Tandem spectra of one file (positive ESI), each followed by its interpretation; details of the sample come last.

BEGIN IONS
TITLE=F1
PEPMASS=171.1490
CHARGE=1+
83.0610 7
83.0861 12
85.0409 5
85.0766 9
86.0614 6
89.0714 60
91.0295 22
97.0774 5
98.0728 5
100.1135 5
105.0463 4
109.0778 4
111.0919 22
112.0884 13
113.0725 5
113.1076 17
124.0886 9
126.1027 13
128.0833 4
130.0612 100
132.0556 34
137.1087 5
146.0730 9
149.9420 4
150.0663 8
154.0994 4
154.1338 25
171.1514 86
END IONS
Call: Fragments with one fitting formula: 126.1027 C6H12N3+, 113.1076 C6H13N2+, 111.0919 C6H11N2+, 89.0714 C3H9N2O+, 85.0766 C4H9N2+, 83.0861 C6H11+, 83.0610 C4H7N2+. RT = 441 s

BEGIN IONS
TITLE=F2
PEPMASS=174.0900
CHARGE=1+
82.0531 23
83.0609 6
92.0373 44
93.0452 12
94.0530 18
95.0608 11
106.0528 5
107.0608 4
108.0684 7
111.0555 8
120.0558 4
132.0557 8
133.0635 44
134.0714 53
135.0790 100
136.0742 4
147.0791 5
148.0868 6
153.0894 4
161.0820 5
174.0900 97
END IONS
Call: Fragments with one fitting formula: 134.0714 C7H8N3+, 132.0557 C7H6N3+, 95.0608 C5H7N2+. RT = 441 s

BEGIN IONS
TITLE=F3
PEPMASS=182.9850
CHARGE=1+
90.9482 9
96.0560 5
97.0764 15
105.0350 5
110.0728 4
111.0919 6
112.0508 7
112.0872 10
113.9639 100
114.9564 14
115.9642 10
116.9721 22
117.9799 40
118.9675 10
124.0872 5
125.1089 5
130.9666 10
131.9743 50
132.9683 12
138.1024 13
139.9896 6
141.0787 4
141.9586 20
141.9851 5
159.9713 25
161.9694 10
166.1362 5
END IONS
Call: Reads as inorganic or metal-containing ion. RT = 441 s

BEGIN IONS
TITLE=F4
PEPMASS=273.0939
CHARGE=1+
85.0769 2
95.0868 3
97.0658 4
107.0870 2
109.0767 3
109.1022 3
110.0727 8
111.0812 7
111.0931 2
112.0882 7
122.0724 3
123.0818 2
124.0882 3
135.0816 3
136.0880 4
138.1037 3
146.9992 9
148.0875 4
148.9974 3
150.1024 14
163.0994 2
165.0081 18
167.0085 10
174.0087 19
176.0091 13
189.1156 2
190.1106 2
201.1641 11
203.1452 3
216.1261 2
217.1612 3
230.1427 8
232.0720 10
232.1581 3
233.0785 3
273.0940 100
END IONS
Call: Fragments with one fitting formula: 150.1024 C8H12N3+, 111.0812 C7H11O+, 109.1022 C8H13+, 97.0658 C6H9O+. RT = 442 s

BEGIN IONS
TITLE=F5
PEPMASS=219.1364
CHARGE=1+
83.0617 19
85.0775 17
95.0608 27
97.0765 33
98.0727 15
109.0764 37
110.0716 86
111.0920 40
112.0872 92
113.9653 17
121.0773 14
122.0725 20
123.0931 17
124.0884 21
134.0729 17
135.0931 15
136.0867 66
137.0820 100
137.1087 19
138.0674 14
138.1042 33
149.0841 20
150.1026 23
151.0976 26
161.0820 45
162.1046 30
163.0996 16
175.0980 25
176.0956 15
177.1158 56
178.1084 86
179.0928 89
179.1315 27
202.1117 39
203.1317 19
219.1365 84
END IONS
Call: The ion at 110.0716 would be the monomer if this is a proton-bound dimer. Losses from the precursor: NH3 to 202.1117. Fragments with one fitting formula: 150.1026 C8H12N3+, 136.0867 C7H10N3+, 112.0872 C5H10N3+, 111.0920 C6H11N2+, 110.0716 C5H8N3+, 97.0765 C5H9N2+. RT = 442 s

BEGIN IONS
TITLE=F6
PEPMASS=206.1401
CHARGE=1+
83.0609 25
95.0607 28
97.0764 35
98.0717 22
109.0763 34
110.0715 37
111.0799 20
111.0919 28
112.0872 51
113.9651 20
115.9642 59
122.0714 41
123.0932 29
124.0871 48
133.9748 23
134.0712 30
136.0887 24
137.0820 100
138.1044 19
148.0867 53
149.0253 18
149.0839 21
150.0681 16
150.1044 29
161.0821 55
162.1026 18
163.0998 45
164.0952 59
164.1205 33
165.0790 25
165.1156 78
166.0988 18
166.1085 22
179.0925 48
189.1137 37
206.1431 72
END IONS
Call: Losses from the precursor: NH3 to 189.1137, C2H7N to 161.0821. Fragments with one fitting formula: 162.1026 C9H12N3+, 148.0867 C8H10N3+, 134.0712 C7H8N3+, 124.0871 C6H10N3+, 122.0714 C6H8N3+, 112.0872 C5H10N3+, 111.0919 C6H11N2+, 110.0715 C5H8N3+, 109.0763 C6H9N2+, 97.0764 C5H9N2+, 95.0607 C5H7N2+, 83.0609 C4H7N2+. RT = 442 s

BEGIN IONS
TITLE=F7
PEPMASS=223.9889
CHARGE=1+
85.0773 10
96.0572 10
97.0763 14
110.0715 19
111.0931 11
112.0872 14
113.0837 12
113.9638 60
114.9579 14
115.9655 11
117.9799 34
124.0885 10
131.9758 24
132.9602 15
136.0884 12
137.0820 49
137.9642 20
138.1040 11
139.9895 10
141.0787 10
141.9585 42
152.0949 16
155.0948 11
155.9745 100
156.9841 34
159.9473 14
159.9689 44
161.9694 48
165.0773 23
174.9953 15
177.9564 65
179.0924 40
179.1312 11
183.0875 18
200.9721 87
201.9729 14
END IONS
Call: Reads as inorganic or metal-containing ion. This scan alone may not settle the call. RT = 443 s

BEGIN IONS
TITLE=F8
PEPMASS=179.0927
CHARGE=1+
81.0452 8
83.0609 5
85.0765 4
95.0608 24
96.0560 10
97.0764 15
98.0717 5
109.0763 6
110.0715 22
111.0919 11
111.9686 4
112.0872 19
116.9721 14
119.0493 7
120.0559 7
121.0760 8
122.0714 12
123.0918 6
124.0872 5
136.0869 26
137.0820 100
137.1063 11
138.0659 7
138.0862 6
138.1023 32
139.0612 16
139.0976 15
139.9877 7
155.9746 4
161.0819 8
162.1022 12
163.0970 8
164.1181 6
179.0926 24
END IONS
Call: C8H11N4O+; most likely C8H10N4O as [M+H]+. No structure assigned. RT = 443 s.
Annotated peaks: m/z 81.0452 C4H5N2+ (loss of C4H6N2O) | m/z 83.0609 C4H7N2+ (loss of C4H4N2O) | m/z 85.0765 C4H9N2+ (loss of C4H2N2O) | m/z 95.0608 C5H7N2+ (loss of C3H4N2O) | m/z 96.0560 C4H6N3+ (loss of C4H5NO) | m/z 97.0764 C5H9N2+ (loss of C3H2N2O) | m/z 98.0717 C4H8N3+ (loss of C4H3NO) | m/z 109.0763 C6H9N2+ (loss of C2H2N2O) | m/z 110.0715 C5H8N3+ (loss of C3H3NO) | m/z 111.0919 C6H11N2+ (loss of C2N2O) | m/z 112.0872 C5H10N3+ (loss of C3HNO) | m/z 120.0559 C6H6N3+ (loss of C2H5NO) | m/z 121.0760 C7H9N2+ (loss of CH2N2O) | m/z 122.0714 C6H8N3+ (loss of C2H3NO) | m/z 123.0918 C7H11N2+ (loss of CN2O) | m/z 124.0872 C6H10N3+ (loss of C2HNO) | m/z 136.0869 C7H10N3+ (loss of HNCO) | m/z 137.0820 C6H9N4+ (loss of C2H2O) | m/z 138.0659 C6H8N3O+ (loss of C2H3N) | m/z 139.0612 C5H7N4O+ (loss of C3H4) | m/z 161.0819 C8H9N4+ (loss of H2O) | m/z 179.0926 precursor

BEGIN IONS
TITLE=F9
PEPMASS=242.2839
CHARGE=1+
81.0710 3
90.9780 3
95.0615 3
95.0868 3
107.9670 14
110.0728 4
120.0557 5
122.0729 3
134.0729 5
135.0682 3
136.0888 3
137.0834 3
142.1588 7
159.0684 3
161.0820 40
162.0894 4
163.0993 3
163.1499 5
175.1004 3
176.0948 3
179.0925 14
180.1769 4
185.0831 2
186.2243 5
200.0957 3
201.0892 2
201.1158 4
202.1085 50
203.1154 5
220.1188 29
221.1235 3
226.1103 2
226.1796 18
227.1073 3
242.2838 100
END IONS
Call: Best ion formula, uncertain: C16H36N+. Some main peaks are unassigned, so the spectrum may be mixed. RT = 443 s

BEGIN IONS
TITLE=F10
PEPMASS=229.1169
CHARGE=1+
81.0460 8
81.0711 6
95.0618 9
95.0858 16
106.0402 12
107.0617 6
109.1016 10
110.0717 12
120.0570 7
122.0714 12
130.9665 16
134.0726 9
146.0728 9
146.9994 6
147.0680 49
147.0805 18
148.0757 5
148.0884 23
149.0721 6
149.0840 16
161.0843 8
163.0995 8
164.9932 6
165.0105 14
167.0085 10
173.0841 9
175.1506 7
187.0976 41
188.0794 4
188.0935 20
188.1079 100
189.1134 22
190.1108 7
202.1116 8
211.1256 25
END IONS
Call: Fragments with one fitting formula: 122.0714 C6H8N3+, 110.0717 C5H8N3+, 106.0402 C5H4N3+, 95.0858 C7H11+. RT = 444 s

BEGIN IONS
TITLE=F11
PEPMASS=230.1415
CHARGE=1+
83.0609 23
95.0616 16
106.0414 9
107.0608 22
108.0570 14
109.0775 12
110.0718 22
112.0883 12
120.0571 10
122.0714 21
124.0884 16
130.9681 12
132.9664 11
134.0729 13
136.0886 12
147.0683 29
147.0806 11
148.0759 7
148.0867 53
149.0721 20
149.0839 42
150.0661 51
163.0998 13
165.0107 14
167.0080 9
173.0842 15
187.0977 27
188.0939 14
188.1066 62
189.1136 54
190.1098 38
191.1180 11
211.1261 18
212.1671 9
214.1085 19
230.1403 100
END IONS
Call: Fragments with one fitting formula: 148.0867 C8H10N3+, 122.0714 C6H8N3+, 107.0608 C6H7N2+, 83.0609 C4H7N2+. RT = 445 s

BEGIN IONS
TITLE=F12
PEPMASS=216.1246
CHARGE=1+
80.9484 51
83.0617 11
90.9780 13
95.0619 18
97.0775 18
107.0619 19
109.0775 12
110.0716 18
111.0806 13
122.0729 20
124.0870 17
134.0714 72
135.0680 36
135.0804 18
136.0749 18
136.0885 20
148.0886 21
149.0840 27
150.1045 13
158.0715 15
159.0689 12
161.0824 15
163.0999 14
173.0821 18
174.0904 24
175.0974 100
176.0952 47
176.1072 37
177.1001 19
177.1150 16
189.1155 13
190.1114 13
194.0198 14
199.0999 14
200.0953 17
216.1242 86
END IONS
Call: Best ion formula, uncertain: C11H14N5+. This spectrum alone may not be enough to confirm it. RT = 445 s

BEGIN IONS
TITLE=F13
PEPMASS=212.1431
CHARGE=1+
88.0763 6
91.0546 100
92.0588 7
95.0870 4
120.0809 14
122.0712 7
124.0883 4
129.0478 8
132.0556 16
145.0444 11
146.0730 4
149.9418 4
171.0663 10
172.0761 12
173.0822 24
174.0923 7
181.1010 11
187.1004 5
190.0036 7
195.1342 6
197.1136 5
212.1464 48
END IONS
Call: Likely dibemethine, CN(Cc1ccccc1)Cc1ccccc1 (C15H17N, [M+H]+). RT = 445 s.
Possible structures for C15H17N [M+H]+ (probability): dibemethine, CN(Cc1ccccc1)Cc1ccccc1: 76% | none of these: 24%
Annotated peaks: m/z 91.0546 C7H7+ benzyl/tropylium | m/z 120.0809 C8H10N+ from *N(C)Cc1ccccc1 | m/z 181.1010 C14H13+ (loss of CH5N) | m/z 212.1464 precursor

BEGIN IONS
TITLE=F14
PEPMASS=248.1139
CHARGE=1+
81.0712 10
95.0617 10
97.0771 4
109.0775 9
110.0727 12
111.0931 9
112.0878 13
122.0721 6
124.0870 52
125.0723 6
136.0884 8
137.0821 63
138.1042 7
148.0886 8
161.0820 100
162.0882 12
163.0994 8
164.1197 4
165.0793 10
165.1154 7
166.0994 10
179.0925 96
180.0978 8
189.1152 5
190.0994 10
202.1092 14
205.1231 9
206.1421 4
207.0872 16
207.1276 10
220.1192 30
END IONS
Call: Best ion formula, uncertain: C11H14N5O2+. RT = 445 s.
Annotated peaks: m/z 97.0771 C5H9N2+ | m/z 112.0878 C5H10N3+ | m/z 122.0721 C6H8N3+ | m/z 124.0870 C6H10N3+ | m/z 125.0723 C6H9N2O+ | m/z 137.0821 C6H9N4+ | m/z 161.0820 C8H9N4+ (loss of C3H5NO2) | m/z 164.1197 C9H14N3+ (loss of C2N2O2) | m/z 179.0925 C8H11N4O+ (loss of C3H3NO) | m/z 202.1092 C10H12N5+ (loss of CH2O2) | m/z 220.1192 C10H14N5O+ (loss of CO)

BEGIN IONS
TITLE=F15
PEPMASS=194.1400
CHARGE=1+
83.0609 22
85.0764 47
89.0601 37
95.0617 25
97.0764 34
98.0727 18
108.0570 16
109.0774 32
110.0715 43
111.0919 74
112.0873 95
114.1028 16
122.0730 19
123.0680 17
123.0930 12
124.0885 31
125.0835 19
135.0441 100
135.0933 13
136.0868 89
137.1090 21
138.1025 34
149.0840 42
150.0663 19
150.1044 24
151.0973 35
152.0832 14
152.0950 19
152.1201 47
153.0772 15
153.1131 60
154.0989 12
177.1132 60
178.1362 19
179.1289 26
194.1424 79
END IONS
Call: Ion formula C9H16N5+; adduct and structure open. RT = 446 s

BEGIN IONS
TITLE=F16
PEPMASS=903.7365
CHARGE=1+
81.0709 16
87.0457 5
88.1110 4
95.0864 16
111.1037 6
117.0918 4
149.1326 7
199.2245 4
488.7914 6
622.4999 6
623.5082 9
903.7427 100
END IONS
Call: Fragments with one fitting formula: 149.1326 C11H17+, 117.0918 C6H13O2+, 95.0864 C7H11+. RT = 446 s

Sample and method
Source given for the study: environmental samples
Acquired on: Q Exactive
Preparation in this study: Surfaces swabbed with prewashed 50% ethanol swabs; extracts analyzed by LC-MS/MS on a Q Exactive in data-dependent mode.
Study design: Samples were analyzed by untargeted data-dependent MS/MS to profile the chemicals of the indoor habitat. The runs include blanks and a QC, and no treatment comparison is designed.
Extract: 50% ethanol swab
Setting: roommates apartment
Material: surface swab
Dataset: MS Human Habitat Group 4
Keywords: Room, floor, furniture, environment
